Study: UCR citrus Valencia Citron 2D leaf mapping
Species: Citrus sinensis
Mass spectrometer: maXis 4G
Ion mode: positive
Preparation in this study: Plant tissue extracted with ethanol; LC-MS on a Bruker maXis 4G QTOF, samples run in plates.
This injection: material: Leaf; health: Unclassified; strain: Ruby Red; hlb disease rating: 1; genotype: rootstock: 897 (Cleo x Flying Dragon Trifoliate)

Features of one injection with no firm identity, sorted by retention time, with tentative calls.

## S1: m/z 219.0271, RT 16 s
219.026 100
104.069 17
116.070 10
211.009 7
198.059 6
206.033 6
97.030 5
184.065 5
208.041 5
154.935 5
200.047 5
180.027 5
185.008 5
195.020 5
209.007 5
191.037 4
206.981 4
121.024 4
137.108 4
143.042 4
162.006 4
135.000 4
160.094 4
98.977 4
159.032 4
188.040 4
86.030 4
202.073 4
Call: Formula: undetermined. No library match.

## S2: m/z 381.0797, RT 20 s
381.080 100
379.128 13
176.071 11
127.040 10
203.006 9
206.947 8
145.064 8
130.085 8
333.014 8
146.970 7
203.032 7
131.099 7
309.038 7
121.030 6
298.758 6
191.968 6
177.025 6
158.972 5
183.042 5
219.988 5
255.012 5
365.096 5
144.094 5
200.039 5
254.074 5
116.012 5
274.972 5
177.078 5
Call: The ion is C12H22KO11+. This ion alone may not settle the call.

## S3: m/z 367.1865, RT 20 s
365.104 100
130.086 58 = C6H12NO2+
367.189 52 = C18H27N2O6+ (precursor)
203.053 30 = C8H11O6+
160.075 16 = C10H10NO+
185.043 10 = C8H9O5+
322.124 7
Call: C18H27N2O6+; most likely C18H26N2O6 as [M+H]+. No structure assigned. A better scan would help confirm this. Confidence 0.90.
Possible structures for C18H26N2O6 [M+H]+ (probability): CN(C)CCc1c[nH]c2ccc(OC3OC(CO)C(O)C(O)C3O)cc12 (40%); CN(C)CCc1c[nH]c2cc(OC3OC(CO)C(O)C(O)C3O)ccc12 (15%); CN(C)CCc1c[nH]c2cccc(OC3(CO)OC(CO)C(O)C3O)c12 (4%); other (41%)

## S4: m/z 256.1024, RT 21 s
203.055 100 = C8H11O6+ (2 H2O + NH3 lost)
221.067 27 = C8H13O7+ (H2O + NH3 lost)
129.019 27 = C5H5O4+
157.012 22 = C6H5O5+ (C2H13NO3 lost)
204.059 18
175.058 12 = C7H11O5+ (CH7NO3 lost)
238.094 11
185.047 10
129.053 8
85.029 6 = C4H5O2+
203.014 5
249.050 5
241.082 5
221.040 5
222.029 5
229.062 5
145.055 5
218.973 5
235.032 5
201.015 4
154.024 4
165.062 4
175.036 4
215.023 4
233.015 4
193.011 4
Call: Tentative composition C8H18NO8+. A better scan would help confirm this. Confidence 0.85.

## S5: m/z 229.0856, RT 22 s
229.086 100 = C14H13O3+ (precursor)
175.039 12 = C10H7O3+ (C4H6 lost)
187.041 6
131.048 3 = C9H7O+ (C5H6O2 lost)
159.045 3
201.052 3 = C12H9O3+ (C2H4 lost)
147.042 1
211.075 1 = C14H11O2+ (H2O lost)
155.085 1 = C12H11+ (C2H2O3 lost)
176.041 1
185.058 1 = C12H9O2+ (C2H4O lost)
189.052 1
173.061 1
149.058 1 = C9H9O2+ (C5H4O lost)
131.973 1
153.071 1 = C12H9+ (C2H4O3 lost)
214.069 1
113.967 1
201.093 1
186.995 1
159.970 1
186.060 1
207.032 1
187.077 1
185.038 1
158.074 1
140.985 1
217.005 1
Call: C14H13O3+; most likely C14H12O3 as [M+H]+. No structure assigned. A better scan would help confirm this. Confidence 0.91.
Possible structures for C14H12O3 [M+H]+ (probability): Seselin, CC1(C)C=Cc2c(ccc3ccc(=O)oc23)O1 (17%); Xanthyletin, CC1(C)C=Cc2cc3ccc(=O)oc3cc2O1 (10%); other (73%)

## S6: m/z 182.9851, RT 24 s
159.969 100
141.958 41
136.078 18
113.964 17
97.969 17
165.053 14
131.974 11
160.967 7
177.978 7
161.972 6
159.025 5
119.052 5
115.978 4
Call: Reads as inorganic or metal-containing ion. Confidence 0.80.

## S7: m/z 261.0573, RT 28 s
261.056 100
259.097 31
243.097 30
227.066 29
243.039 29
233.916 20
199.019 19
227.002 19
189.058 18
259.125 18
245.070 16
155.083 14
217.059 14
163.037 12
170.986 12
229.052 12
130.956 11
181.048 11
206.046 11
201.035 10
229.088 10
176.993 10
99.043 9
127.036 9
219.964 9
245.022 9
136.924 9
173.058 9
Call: Tentative composition C8H14NaO8+. This ion alone may not settle the call. Some main peaks are unassigned, so the spectrum may be mixed.

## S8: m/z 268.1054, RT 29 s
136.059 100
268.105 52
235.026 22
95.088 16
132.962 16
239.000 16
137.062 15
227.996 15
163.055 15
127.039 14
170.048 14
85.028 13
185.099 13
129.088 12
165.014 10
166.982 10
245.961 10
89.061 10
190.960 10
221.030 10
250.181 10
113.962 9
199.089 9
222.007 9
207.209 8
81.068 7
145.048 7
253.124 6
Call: The ion is C10H14N5O4+. A better scan would help confirm this.

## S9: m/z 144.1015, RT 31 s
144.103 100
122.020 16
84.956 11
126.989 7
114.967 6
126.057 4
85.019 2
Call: Tentative composition C7H14NO2+.

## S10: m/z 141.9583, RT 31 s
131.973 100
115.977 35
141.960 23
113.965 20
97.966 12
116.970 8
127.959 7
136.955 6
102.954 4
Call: Reads as inorganic or metal-containing ion. Confidence 0.80.

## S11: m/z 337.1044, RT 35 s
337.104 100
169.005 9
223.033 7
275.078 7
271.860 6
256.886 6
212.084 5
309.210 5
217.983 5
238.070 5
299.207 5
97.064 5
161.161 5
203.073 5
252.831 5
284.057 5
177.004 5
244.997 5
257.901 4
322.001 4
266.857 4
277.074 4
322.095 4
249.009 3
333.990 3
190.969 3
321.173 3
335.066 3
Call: Tentative composition C16H21N2O2S2+. A better scan would help confirm this.

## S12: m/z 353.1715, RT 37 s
353.169 100 = C17H25N2O6+ (precursor)
160.076 40 = C10H10NO+
322.132 23
148.075 20 = C9H10NO+
310.129 15 = C15H20NO6+ (C2H5N lost)
191.120 6
159.070 4
335.179 2
134.061 2 = C8H8NO+
202.037 2
160.047 2
232.035 2
161.068 2
351.056 2
132.081 2 = C9H10N+
190.111 2
85.028 2 = C4H5O2+
145.124 2
150.926 2
307.061 2
322.026 2
123.989 2 = CH2NO6+
338.894 2
Call: Tentatively CNCCc1c[nH]c2ccc(OC3OC(CO)C(O)C(O)C3O)cc12 or a related isomer (C17H24N2O6, [M+H]+). Confidence 0.59.
Possible structures for C17H24N2O6 [M+H]+ (probability): CNCCc1c[nH]c2ccc(OC3OC(CO)C(O)C(O)C3O)cc12 (59%); CNCCc1c[nH]c2cc(OC3OC(CO)C(O)C(O)C3O)ccc12 (in silico) (3%); other (38%)

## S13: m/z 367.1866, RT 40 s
367.187 100 = C18H27N2O6+ (precursor)
160.075 14 = C10H10NO+
322.128 13 = C16H20NO6+ (C2H7N lost)
365.133 11
365.087 3
319.024 2
359.044 2
142.067 2
323.134 2
203.180 2 = C15H23+
161.088 2
180.019 2
324.300 2
329.162 2
198.998 2
218.957 2
270.022 2
295.887 2
323.035 2
127.040 1
203.043 1
365.017 1
177.055 1 = C10H9O3+
321.031 1
326.019 1
127.091 1
202.077 1
325.147 1
Call: C18H27N2O6+; most likely C18H26N2O6 as [M+H]+. No structure assigned. A better scan would help confirm this. Confidence 0.93.
Possible structures for C18H26N2O6 [M+H]+ (probability): CN(C)CCc1c[nH]c2ccc(OC3OC(CO)C(O)C(O)C3O)cc12 (48%); CN(C)CCc1c[nH]c2cc(OC3OC(CO)C(O)C(O)C3O)ccc12 (17%); other (35%)

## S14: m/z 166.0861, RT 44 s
166.086 100 = C9H12NO2+ (precursor)
120.081 80 = C8H10N+ (CH2O2 lost)
121.086 10
149.061 9
162.010 4
Call: C9H12NO2+; most likely C9H11NO2 as [M+H]+. No structure assigned. A better scan would help confirm this. Confidence 0.86.
Possible structures for C9H11NO2 [M+H]+ (probability): Phenylalanine, NC(Cc1ccccc1)C(=O)O (12%); 2,3,6,7-tetrahydro-1H-indole-2-carboxylic acid, O=C(O)C1CC2=C(CCC=C2)N1 (3%); other (85%)

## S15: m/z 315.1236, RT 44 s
149.059 100 = C9H9O2+
124.052 12
136.918 11
175.040 11
121.029 10 = C7H5O2+
192.112 9
86.094 9
312.980 9
152.068 9
265.036 8
89.061 7
137.082 7
176.890 7
230.028 7
277.182 7
207.060 7
166.030 6
210.988 6
238.990 6
237.078 6
289.814 6
273.882 6
291.890 6
303.030 6
105.032 5
139.039 5 = C7H7O3+
290.847 5
293.898 5
Call: Tentatively Diethylene glycol dibenzoate, O=C(OCCOCCOC(=O)c1ccccc1)c1ccccc1 or a related isomer (C18H18O5, [M+H]+). Confidence 0.58.
Possible structures for C18H18O5 [M+H]+ (probability): Diethylene glycol dibenzoate, O=C(OCCOCCOC(=O)c1ccccc1)c1ccccc1 (43%); other (57%)

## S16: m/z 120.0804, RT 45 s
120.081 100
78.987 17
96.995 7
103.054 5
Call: Tentative composition C8H10N+.

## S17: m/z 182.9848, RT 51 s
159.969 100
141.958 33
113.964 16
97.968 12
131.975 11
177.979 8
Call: Reads as inorganic or metal-containing ion. Confidence 0.80.

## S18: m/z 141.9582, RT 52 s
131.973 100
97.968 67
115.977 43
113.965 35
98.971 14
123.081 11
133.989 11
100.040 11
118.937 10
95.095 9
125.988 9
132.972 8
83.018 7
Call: Reads as inorganic or metal-containing ion. Confidence 0.80.

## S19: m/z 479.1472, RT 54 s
251.067 100 = C14H12NaO3+
269.073 33
252.071 20
255.003 14
270.083 12
443.076 11
235.099 10
187.074 10
380.083 10
462.017 10
363.824 9
430.933 9
297.061 8
315.062 8
181.053 7
315.048 7
275.016 6
353.077 6
452.973 6
258.888 6
337.073 6 = C19H13O6+
343.084 6
453.121 6
248.903 5
426.827 5
215.971 4
453.966 4
Call: The ion is C28H24NaO6+. A better scan would help confirm this. Confidence 0.97.
